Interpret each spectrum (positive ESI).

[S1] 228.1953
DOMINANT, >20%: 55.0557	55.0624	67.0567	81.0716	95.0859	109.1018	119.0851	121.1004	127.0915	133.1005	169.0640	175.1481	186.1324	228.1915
Fragments with one fitting formula: 109.1018 C8H13+, 95.0859 C7H11+. No confident formula. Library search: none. tR 2.9 min.

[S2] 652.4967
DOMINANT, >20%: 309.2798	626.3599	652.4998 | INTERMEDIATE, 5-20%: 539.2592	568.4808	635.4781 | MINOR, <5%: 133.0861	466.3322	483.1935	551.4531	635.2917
Composition C34H70NO10+; not identified further. A better scan would help confirm this. tR 2.9 min.

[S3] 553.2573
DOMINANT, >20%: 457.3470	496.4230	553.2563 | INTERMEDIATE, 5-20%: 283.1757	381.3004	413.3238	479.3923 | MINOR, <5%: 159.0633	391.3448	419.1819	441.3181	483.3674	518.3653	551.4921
Ion formula probably C33H38NaO6+. Another ion of the same compound would help confirm this. tR 2.6 min.

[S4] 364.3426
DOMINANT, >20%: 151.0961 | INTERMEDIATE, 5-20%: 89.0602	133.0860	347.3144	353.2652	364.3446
Neutral losses: NH3 to 347.3144. [M+NH4]+ of C20H42O4; a weak lead is 2-[2-(2-tetradecoxyethoxy)ethoxy]ethanol, CCCCCCCCCCCCCCOCCOCCOCCO or something close to it. Estimated probability 0.57. tR 2.6 min.
Possible structures for C20H42O4 [M+NH4]+ (probability): 2-[2-(2-tetradecoxyethoxy)ethoxy]ethanol, CCCCCCCCCCCCCCOCCOCCOCCO: 0.57; not listed: 0.43

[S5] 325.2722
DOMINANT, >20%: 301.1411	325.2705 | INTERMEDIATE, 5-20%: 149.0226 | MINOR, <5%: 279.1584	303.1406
Ion formula probably C18H38NaO3+. Another ion of the same compound would help confirm this. Much of the strong signal is not assigned to this ion. tR 2.8 min.

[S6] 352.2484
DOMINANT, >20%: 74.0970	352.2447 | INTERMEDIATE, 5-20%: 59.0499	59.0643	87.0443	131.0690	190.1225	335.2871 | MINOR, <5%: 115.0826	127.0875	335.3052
Fragments with one fitting formula: 87.0443 C4H7O2+, 74.0970 C4H12N+, 59.0499 C3H7O+. Candidate ion formulas, none certain: C20H34NO4+, score 0.70. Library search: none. tR 2.9 min.

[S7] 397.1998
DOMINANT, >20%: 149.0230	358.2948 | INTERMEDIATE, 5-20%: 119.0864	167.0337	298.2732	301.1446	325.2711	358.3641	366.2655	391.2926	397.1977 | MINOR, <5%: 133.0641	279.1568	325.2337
Ion formula probably C24H29O5+. This spectrum alone may not be enough to confirm it. Estimated probability 0.55. tR 2.8 min.

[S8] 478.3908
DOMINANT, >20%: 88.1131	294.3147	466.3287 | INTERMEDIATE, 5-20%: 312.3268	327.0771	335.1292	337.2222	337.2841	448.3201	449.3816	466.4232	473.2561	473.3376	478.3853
Ion formula probably C29H52NO4+. A better scan would help confirm this. Much of the strong signal is not assigned to this ion. tR 2.9 min.

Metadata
Organism: Mus musculus
Material: retinal tissue
Genotype: Abca1/Abcg1 double knockout, rod specific
Time: 1 year old
Data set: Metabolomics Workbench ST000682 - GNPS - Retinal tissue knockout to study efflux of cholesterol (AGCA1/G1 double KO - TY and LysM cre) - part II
Tags: Metabolomics Workbench, ST000682, MS analysis
